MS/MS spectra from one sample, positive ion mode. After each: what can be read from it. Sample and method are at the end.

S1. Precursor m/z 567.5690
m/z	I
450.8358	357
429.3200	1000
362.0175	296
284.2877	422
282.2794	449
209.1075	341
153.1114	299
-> Tentative composition C37H75O3+. A better scan would help confirm this. Elutes at 68.2 min.

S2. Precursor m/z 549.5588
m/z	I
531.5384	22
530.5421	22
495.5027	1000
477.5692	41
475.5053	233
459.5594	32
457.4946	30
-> Tentative composition C37H73O2+. A better scan would help confirm this. Much of the strong signal is not assigned to this ion. Elutes at 68.3 min.

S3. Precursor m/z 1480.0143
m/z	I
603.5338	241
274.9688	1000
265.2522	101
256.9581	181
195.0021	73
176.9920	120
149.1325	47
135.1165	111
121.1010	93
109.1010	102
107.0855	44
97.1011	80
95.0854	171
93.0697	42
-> Likely formula C81H150O17P2 ([M+Na]+, ion C81H150NaO17P2+). Likely class: Glycerophospholipids. Estimated probability 0.72. Elutes at 68.3 min.
Annotated peaks: 93.0697 = C7H9+ | 95.0854 = C7H11+ | 97.1011 = C7H13+ | 107.0855 = C8H11+ | 109.1010 = C8H13+ | 121.1010 = C9H13+ | 135.1165 = C10H15+ | 149.1325 = C11H17+ | 176.9920 = C3H7NaO5P+ | 195.0021 = C3H9NaO6P+ | 256.9581 = C3H8NaO8P2+ | 265.2522 = C18H33O+ | 274.9688 = C3H10NaO9P2+

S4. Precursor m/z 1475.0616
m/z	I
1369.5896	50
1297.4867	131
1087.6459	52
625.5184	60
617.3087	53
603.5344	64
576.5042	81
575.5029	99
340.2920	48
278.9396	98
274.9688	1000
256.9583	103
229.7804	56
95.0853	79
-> Tentative composition C81H154NO17P2+. Estimated probability 0.58. Elutes at 68.4 min.
Annotated peaks: 95.0853 = C7H11+

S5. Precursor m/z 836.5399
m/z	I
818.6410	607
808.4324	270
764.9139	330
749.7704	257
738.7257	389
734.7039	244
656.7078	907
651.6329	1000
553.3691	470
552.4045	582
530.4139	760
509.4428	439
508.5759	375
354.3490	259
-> The ion is C46H79NO10P+. A better scan would help confirm this. Elutes at 68.4 min.

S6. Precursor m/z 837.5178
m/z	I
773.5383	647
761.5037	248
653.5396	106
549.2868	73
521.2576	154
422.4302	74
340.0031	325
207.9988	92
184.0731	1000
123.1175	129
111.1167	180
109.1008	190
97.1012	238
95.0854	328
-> Fragments with one fitting formula: 111.1167 C8H15+, 109.1008 C8H13+, 97.1012 C7H13+, 95.0854 C7H11+. Elutes at 68.6 min.

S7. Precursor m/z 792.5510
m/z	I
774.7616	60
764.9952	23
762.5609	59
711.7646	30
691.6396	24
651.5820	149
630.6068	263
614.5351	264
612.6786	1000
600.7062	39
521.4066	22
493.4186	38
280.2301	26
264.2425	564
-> Tentative composition C45H79NO8P+. Elutes at 68.8 min.

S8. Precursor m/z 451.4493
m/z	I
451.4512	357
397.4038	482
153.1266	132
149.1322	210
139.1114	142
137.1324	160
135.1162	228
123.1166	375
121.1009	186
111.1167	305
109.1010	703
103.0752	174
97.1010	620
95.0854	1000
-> Candidate ion formulas, none certain: C30H59O2+, score 0.88. Assuming C30H59O2+: fragment formulas: 397.4038 C26H53O2+, 153.1266 C10H17O+, 149.1322 C11H17+, 139.1114 C9H15O+, 137.1324 C10H17+, 135.1162 C10H15+, 123.1166 C9H15+, 121.1009 C9H13+, 111.1167 C8H15+, 109.1010 C8H13+, 103.0752 C5H11O2+, 97.1010 C7H13+, 95.0854 C7H11+. Elutes at 68.9 min.

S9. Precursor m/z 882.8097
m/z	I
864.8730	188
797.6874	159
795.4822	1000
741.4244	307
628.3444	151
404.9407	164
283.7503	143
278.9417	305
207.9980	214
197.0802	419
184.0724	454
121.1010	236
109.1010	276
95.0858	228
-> Fragments with one fitting formula: 121.1010 C9H13+, 109.1010 C8H13+, 95.0858 C7H11+. Elutes at 68.9 min.

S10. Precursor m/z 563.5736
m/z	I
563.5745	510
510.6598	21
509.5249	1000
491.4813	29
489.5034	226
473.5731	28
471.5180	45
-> Tentative composition C38H75O2+. This ion alone may not settle the call. Elutes at 69.0 min.

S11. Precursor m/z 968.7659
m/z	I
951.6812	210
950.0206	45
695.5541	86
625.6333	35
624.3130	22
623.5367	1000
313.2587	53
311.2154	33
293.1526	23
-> Tentative composition C63H102NO6+. Elutes at 69.0 min.
Annotated peaks: 623.5367 = C42H71O3+

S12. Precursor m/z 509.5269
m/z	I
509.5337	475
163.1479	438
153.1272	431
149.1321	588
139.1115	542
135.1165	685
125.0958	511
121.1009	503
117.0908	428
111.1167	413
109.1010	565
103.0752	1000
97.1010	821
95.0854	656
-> Tentatively Methyl Tritriacontanoate, CCCCCCCCCCCCCCCCCCCCCCCCCCCCCCCCC(=O)OC or a related isomer (C34H68O2, [M+H]+). Likely class: Fatty Acyls. Estimated probability 0.51. Elutes at 69.0 min.
Chance of each structure for C34H68O2 [M+H]+: Methyl Tritriacontanoate, CCCCCCCCCCCCCCCCCCCCCCCCCCCCCCCCC(=O)OC: 0.14 | decyl tetracosanoate, CCCCCCCCCCCCCCCCCCCCCCCC(=O)OCCCCCCCCCC: 0.08 | octyl hexacosanoate, CCCCCCCCCCCCCCCCCCCCCCCCCC(=O)OCCCCCCCC: 0.06 | not listed: 0.72
Annotated peaks: 95.0854 = C7H11+ | 97.1010 = C7H13+ | 103.0752 = C5H11O2+ | 109.1010 = C8H13+ | 111.1167 = C8H15+ | 117.0908 = C6H13O2+ | 121.1009 = C9H13+ | 125.0958 = C8H13O+ | 135.1165 = C10H15+ | 139.1115 = C9H15O+ | 149.1321 = C11H17+ | 153.1272 = C10H17O+ | 163.1479 = C12H19+ | 509.5337 = C34H69O2+ precursor

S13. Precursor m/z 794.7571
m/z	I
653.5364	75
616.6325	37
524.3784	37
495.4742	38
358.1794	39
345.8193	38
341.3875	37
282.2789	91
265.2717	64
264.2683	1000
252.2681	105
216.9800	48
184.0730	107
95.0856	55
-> Tentative composition C50H100NO5+. A better scan would help confirm this. Estimated probability 0.70. Elutes at 69.1 min.
Annotated peaks: 95.0856 = C7H11+ | 184.0730 = C9H12O4+• | 252.2681 = C17H34N+ | 264.2683 = C18H34N+ | 282.2789 = C18H36NO+

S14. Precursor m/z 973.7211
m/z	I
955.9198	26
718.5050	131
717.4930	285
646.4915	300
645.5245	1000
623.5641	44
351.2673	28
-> Tentative composition C63H98NaO6+. Elutes at 69.1 min.
Annotated peaks: 645.5245 = C44H69O3+ | 646.4915 = C41H67NaO4+•

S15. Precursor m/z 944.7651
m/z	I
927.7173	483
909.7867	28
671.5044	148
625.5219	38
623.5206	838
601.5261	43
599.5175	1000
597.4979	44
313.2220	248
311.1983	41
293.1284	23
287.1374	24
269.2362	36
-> Tentative composition C61H102NO6+. Elutes at 69.3 min.
Annotated peaks: 599.5175 = C43H67O+ | 623.5206 = C45H67O+ | 671.5044 = C45H67O4+

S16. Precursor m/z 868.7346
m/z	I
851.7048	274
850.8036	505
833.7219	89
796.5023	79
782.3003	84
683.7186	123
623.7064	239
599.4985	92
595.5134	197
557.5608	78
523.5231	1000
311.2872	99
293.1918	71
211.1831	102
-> Tentative composition C55H98NO6+. Elutes at 69.3 min.

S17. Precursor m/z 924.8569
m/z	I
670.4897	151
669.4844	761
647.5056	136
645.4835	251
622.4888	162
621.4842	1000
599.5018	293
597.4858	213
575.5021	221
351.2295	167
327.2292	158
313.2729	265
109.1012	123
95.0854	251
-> Fragments with one fitting formula: 109.1012 C8H13+, 95.0854 C7H11+. Elutes at 69.7 min.

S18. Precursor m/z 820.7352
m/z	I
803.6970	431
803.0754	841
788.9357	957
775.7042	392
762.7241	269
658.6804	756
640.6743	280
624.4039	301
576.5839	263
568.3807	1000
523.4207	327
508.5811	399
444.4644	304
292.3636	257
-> The ion is C51H98NO6+. A better scan would help confirm this. Elutes at 69.8 min.

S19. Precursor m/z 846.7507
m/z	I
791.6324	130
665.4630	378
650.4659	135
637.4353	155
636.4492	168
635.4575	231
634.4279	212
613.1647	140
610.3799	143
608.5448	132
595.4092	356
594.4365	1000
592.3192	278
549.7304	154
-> Tentative composition C53H100NO6+. Elutes at 70.0 min.

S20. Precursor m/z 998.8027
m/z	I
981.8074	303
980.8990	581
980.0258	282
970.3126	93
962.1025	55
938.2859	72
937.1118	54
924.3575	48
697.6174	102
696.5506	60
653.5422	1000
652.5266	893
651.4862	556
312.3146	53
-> The ion is C65H106NO6+. The selected precursor is its M+2 isotope peak. Elutes at 70.1 min.

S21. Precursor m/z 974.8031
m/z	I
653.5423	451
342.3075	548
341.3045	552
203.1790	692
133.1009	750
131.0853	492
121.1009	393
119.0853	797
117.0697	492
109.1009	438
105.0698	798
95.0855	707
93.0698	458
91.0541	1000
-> Tentative composition C63H106NO6+. Elutes at 70.3 min.

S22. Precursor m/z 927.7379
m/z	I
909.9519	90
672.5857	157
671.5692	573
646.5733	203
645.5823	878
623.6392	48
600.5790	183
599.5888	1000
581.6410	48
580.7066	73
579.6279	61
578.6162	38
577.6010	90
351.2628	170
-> The ion is C59H100NaO6+. A better scan would help confirm this. Elutes at 70.3 min.

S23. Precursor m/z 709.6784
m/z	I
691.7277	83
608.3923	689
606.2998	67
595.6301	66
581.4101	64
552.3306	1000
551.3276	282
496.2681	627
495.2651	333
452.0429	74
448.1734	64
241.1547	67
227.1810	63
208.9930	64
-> Tentative composition C44H89N2O4+. This ion alone may not settle the call. Much of the strong signal is not assigned to this ion. Elutes at 70.3 min.

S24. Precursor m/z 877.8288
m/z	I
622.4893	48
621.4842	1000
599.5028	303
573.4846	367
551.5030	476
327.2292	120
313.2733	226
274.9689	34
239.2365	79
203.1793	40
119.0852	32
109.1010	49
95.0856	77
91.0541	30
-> Tentative composition C55H109N2O5+. This ion alone may not settle the call. Elutes at 70.6 min.

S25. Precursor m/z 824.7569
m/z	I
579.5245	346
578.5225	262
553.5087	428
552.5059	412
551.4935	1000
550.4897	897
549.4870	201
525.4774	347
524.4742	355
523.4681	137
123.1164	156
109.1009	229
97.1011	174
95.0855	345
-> Fragments with one fitting formula: 123.1164 C9H15+, 109.1009 C8H13+, 97.1011 C7H13+, 95.0855 C7H11+. Elutes at 70.6 min.

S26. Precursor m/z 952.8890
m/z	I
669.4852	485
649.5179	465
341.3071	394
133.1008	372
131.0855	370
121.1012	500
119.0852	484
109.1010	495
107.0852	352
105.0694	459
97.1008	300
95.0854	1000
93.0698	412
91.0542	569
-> Fragments with one fitting formula: 133.1008 C10H13+, 131.0855 C10H11+, 121.1012 C9H13+, 119.0852 C9H11+, 109.1010 C8H13+, 107.0852 C8H11+, 105.0694 C8H9+, 97.1008 C7H13+, 95.0854 C7H11+, 93.0698 C7H9+, 91.0542 C7H7+. Commonly read as 91.0542 (benzyl or tropylium), though other structures fit. Elutes at 70.6 min.

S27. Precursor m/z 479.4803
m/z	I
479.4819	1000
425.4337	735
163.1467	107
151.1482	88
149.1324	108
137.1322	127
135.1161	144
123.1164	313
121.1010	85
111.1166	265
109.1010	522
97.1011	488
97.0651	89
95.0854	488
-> Tentative composition C32H63O2+. Estimated probability 0.58. Elutes at 70.7 min.
Annotated peaks: 95.0854 = C7H11+ | 97.0651 = C6H9O+ | 97.1011 = C7H13+ | 109.1010 = C8H13+ | 111.1166 = C8H15+ | 121.1010 = C9H13+ | 123.1164 = C9H15+ | 135.1161 = C10H15+ | 137.1322 = C10H17+ | 149.1324 = C11H17+ | 151.1482 = C11H19+ | 425.4337 = C28H57O2+ | 479.4819 = C32H63O2+ precursor

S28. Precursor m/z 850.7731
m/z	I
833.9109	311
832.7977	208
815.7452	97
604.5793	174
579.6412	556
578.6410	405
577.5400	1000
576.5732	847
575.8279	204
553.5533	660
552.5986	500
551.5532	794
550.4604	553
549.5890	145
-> Tentative composition C53H102NO6+. The selected precursor is its M+2 isotope peak. Estimated probability 0.70. Elutes at 70.7 min.

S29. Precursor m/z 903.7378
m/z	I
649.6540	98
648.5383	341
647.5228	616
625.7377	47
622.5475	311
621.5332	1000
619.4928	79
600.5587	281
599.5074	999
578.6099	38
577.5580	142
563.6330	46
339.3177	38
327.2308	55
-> The ion is C57H100NaO6+. A better scan would help confirm this. Elutes at 70.7 min.

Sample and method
Source: Mus musculus
MS platform: LTQ Orbitrap Velos
Study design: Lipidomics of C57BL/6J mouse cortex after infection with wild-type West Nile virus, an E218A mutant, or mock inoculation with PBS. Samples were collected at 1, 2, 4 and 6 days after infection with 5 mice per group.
Sample metadata: extract: MPLEx chloroform/methanol, lipid phase; material: brain cortex; time: 1 days; strain: C57BL/6J; treatment: West Nile virus E218A mutant; method: LC-MS/MS lipidomics, positive mode, C18 150 mm
Project: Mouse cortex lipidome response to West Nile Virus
